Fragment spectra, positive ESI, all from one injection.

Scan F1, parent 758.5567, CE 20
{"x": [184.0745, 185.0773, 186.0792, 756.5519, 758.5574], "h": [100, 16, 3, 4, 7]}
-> Likely the lipid PC 34:3 (C42H78NO8P, [M+H]+). What was isolated is the M+2 isotope of that ion. Confidence 0.82. Elutes at 3.9 min.

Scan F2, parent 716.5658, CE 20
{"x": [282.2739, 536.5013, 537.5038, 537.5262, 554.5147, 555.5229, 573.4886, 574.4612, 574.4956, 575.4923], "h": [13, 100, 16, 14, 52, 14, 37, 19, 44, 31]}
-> C40H78NO9+; most likely C40H77NO9 as [M+H]+. No structure assigned. Confidence 0.89. Elutes at 3.9 min.
Peak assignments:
  536.5013 = C34H66NO3+
  537.5262 = C35H69O3+
  554.5147 = C34H68NO4+
  573.4886 = C37H65O4+
  575.4923 = C33H67O7+

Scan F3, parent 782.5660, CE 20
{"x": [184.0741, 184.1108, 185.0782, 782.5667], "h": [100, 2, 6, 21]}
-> C44H81NO8P+; most likely C44H80NO8P as [M+H]+. No structure assigned. Class: Glycerophospholipids. Confidence 0.82. Elutes at 3.9 min.

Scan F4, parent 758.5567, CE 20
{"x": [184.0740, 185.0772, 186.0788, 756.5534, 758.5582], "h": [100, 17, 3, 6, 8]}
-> Likely the lipid PC 34:3 (C42H78NO8P, [M+H]+). What was isolated is the M+2 isotope of that ion. Confidence 0.82. Elutes at 4.0 min.

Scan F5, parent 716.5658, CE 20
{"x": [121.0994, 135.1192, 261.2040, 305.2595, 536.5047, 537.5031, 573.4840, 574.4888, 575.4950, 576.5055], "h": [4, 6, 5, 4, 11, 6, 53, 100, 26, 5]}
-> Ion formula probably C40H78NO9+. This scan alone may not settle the call. Elutes at 4.0 min.

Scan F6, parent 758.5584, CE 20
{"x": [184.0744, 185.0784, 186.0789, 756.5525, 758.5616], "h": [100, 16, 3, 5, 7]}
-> Likely the lipid PC 34:3 (C42H78NO8P, [M+H]+). What was isolated is the M+2 isotope of that ion. Confidence 0.82. Elutes at 4.0 min.

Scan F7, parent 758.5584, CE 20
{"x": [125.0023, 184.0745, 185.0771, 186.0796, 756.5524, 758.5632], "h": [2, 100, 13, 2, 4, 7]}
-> Likely the lipid PC 34:3 (C42H78NO8P, [M+H]+). What was isolated is the M+2 isotope of that ion. Confidence 0.82. Elutes at 4.0 min.

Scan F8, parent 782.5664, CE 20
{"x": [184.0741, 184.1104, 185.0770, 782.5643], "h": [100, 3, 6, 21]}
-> C44H81NO8P+; most likely C44H80NO8P as [M+H]+. No structure assigned. Class: Glycerophospholipids. Confidence 0.82. Elutes at 4.0 min.

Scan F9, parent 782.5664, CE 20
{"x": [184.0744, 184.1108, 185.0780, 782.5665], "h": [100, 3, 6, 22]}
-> C44H81NO8P+; most likely C44H80NO8P as [M+H]+. No structure assigned. Class: Glycerophospholipids. Confidence 0.82. Elutes at 4.0 min.

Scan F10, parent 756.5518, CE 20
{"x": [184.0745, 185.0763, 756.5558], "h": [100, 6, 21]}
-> C42H79NO8P+; most likely C42H78NO8P as [M+H]+. No structure assigned. Class: Glycerophospholipids. Confidence 0.82. Elutes at 4.1 min.

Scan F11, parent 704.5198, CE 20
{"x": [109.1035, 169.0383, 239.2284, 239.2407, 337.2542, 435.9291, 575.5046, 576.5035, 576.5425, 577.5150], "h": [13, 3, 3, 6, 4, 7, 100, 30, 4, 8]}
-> Tentatively CCCCCC=CCC=CCCCCCCCC(=O)OC(COC(=O)CCCCCCCCCCCCCCC)COP(=O)(O)OC or a related isomer (C38H71O8P, [M+NH4]+). Class: Glycerophospholipids. Confidence 0.50. Elutes at 4.1 min.
Ranked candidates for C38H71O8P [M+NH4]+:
  CCCCCC=CCC=CCCCCCCCC(=O)OC(COC(=O)CCCCCCCCCCCCCCC)COP(=O)(O)OC (0.50)
  CCCCCC=CCC=CCCCCCCCC(=O)OCC(COP(=O)(O)OC)OC(=O)CCCCCCCCCCCCCCC (in silico) (0.05)
  CCCCCCC=CCC=CCCCCCCCC(=O)OC(COC(=O)CCCCCCCCCCCCCC)COP(=O)(O)OC (0.03)
  none of these (0.42)
Peak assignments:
  575.5046 = C37H67O4+

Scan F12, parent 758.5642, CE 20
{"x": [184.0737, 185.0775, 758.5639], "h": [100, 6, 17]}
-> C42H81NO8P+; most likely C42H80NO8P as [M+H]+. No structure assigned. Class: Glycerophospholipids. This scan alone may not settle the call. Confidence 0.88. Elutes at 4.1 min.

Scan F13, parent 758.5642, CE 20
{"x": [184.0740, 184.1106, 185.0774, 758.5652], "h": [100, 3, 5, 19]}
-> C42H81NO8P+; most likely C42H80NO8P as [M+H]+. No structure assigned. Class: Glycerophospholipids. This scan alone may not settle the call. Confidence 0.87. Elutes at 4.1 min.

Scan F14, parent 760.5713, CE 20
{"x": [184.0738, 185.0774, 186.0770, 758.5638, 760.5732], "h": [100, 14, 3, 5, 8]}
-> Likely the lipid PC 34:2 (C42H80NO8P, [M+H]+). What was isolated is the M+2 isotope of that ion. Confidence 0.75. Elutes at 4.2 min.

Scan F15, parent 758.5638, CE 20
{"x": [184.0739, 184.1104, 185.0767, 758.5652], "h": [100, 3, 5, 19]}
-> C42H81NO8P+; most likely C42H80NO8P as [M+H]+. No structure assigned. Class: Glycerophospholipids. This scan alone may not settle the call. Confidence 0.84. Elutes at 4.2 min.

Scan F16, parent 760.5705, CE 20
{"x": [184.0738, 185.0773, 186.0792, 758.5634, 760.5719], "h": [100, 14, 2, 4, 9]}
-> Likely the lipid PC 34:2 (C42H80NO8P, [M+H]+). What was isolated is the M+2 isotope of that ion. Confidence 0.73. Elutes at 4.2 min.

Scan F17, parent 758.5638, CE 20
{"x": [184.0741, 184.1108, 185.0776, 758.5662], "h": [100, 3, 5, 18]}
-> C42H81NO8P+; most likely C42H80NO8P as [M+H]+. No structure assigned. Class: Glycerophospholipids. This scan alone may not settle the call. Confidence 0.84. Elutes at 4.2 min.

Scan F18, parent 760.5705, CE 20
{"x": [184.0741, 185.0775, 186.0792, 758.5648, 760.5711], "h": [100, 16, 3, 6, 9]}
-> Likely the lipid PC 34:2 (C42H80NO8P, [M+H]+). What was isolated is the M+2 isotope of that ion. Confidence 0.74. Elutes at 4.2 min.

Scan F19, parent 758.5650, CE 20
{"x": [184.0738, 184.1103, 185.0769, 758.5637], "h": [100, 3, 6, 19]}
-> A weak lead: PC 34:2, C42H80NO8P, [M+H]+. Confidence 0.54. Elutes at 4.2 min.

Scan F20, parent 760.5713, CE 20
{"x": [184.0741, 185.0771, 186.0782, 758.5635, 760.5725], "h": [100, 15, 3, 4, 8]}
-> Likely the lipid PC 34:2 (C42H80NO8P, [M+H]+). What was isolated is the M+2 isotope of that ion. Confidence 0.84. Elutes at 4.2 min.

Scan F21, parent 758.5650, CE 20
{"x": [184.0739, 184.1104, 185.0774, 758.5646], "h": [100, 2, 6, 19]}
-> A weak lead: PC 34:2, C42H80NO8P, [M+H]+. Confidence 0.54. Elutes at 4.2 min.

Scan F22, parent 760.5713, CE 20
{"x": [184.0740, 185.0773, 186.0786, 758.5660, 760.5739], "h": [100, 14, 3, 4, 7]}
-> Likely the lipid PC 34:2 (C42H80NO8P, [M+H]+). What was isolated is the M+2 isotope of that ion. Confidence 0.84. Elutes at 4.2 min.

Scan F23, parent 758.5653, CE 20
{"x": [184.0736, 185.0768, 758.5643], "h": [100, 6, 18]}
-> A weak lead: PC 34:2, C42H80NO8P, [M+H]+. Confidence 0.54. Elutes at 4.3 min.

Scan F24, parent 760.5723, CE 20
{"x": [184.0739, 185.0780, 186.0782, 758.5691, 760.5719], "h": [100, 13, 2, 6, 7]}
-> Likely the lipid PC 34:2 (C42H80NO8P, [M+H]+). What was isolated is the M+2 isotope of that ion. Confidence 0.86. Elutes at 4.3 min.

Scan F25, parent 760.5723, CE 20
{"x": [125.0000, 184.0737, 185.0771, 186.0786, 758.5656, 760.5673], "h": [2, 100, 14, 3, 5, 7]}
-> Likely the lipid PC 34:2 (C42H80NO8P, [M+H]+). What was isolated is the M+2 isotope of that ion. Confidence 0.87. Elutes at 4.3 min.

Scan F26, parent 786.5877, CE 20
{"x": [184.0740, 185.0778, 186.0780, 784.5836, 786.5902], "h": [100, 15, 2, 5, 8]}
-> Likely the lipid PC 36:3 (C44H82NO8P, [M+H]+). What was isolated is the M+2 isotope of that ion. Confidence 0.81. Elutes at 4.3 min.

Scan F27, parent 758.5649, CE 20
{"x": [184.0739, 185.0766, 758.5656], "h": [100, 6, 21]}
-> A weak lead: PC 34:2, C42H80NO8P, [M+H]+. Confidence 0.54. Elutes at 4.3 min.

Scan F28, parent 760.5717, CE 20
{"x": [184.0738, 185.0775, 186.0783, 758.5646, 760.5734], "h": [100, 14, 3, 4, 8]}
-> Likely the lipid PC 34:2 (C42H80NO8P, [M+H]+). What was isolated is the M+2 isotope of that ion. Confidence 0.87. Elutes at 4.3 min.

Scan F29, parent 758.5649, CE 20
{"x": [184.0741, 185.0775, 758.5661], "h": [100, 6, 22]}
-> A weak lead: PC 34:2, C42H80NO8P, [M+H]+. Confidence 0.54. Elutes at 4.3 min.

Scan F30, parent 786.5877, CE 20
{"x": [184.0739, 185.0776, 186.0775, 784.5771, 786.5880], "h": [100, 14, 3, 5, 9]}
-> Likely the lipid PC 36:3 (C44H82NO8P, [M+H]+). What was isolated is the M+2 isotope of that ion. Confidence 0.75. Elutes at 4.3 min.

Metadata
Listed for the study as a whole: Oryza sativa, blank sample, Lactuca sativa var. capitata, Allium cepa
Mass spectrometer: Waters Xevo G2 Q-Tof
Run details: cultivar: Yanagawarisou; organism: Arctium lappa; growth med: soil (promix and vermiculite); tissue: leaf, stem
Title: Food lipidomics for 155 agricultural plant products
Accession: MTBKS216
